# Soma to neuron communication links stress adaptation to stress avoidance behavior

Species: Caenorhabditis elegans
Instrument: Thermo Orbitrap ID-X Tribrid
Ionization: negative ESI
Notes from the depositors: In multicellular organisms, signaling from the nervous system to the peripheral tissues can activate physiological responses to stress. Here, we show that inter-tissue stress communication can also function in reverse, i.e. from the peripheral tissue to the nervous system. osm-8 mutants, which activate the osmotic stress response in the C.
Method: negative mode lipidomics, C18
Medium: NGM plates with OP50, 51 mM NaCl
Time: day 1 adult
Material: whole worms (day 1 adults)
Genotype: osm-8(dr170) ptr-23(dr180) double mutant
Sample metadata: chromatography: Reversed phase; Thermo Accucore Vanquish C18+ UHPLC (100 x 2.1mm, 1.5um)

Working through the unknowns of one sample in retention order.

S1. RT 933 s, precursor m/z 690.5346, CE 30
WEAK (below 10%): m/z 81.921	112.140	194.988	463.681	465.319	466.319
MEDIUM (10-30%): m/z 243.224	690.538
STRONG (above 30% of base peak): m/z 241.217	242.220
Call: Tentative composition C38H75NO7P-. What was isolated is the M+2 isotope of that ion.

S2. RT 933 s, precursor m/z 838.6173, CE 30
MEDIUM (10-30%): m/z 134.130	561.093	660.707
STRONG (above 30% of base peak): m/z 89.025 [C3H5O3-]	101.024 [C4H5O3-]	119.035 [C4H7O4-]	279.233 [C18H31O2-]	281.250 [C18H33O2-]	410.362	802.642 [C45H88NO10- (loss of HCl)]
Call: Likely the lipid HexCer 39:0;O4 (C45H89NO10, [M+Cl]-). (p = 0.72)

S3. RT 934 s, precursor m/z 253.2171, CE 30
MEDIUM (10-30%): m/z 55.098	83.850	84.858	130.824
STRONG (above 30% of base peak): m/z 209.155 [C13H21O2- (loss of C3H8)]	253.217 [C16H29O2- (precursor)]
Call: C16H29O2-; most likely C16H30O2 as [M-H]-. No structure assigned. A better scan would help confirm this. (p = 0.74) The spectrum may be mixed.

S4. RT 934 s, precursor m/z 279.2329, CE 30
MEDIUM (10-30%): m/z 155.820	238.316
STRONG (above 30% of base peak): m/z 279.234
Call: Tentative composition C18H31O2-. A better scan would help confirm this.

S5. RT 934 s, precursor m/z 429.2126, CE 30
MEDIUM (10-30%): m/z 57.035 [C3H5O-]	87.009 [C3H3O3-]	112.926	113.060
STRONG (above 30% of base peak): m/z 59.014 [C2H3O2-]
Call: Tentative composition C21H33O9-. (p = 0.64) The spectrum may be mixed.

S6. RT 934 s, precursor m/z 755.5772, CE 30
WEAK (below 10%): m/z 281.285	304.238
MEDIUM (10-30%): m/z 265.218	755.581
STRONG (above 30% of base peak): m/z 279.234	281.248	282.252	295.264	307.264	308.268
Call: Likely the lipid PE O-38:3 (C43H82NO7P, [M-H]-). What was isolated is the M+1 isotope of that ion. (p = 0.78)

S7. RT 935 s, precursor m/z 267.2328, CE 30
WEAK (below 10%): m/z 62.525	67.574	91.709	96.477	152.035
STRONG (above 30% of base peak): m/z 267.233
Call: Tentative composition C17H31O2-. A better scan would help confirm this.

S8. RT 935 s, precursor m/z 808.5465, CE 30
WEAK (below 10%): m/z 267.232	279.269 [C19H35O-]	280.237	446.302 [C21H46NNaO5P-]
MEDIUM (10-30%): m/z 464.321	726.547
STRONG (above 30% of base peak): m/z 279.233 [C18H31O2-]
Call: Tentatively the lipid PC O-34:3 (C42H80NO7P, [M-H+HCOONa]-). This ion alone may not settle the call. (p = 0.64)
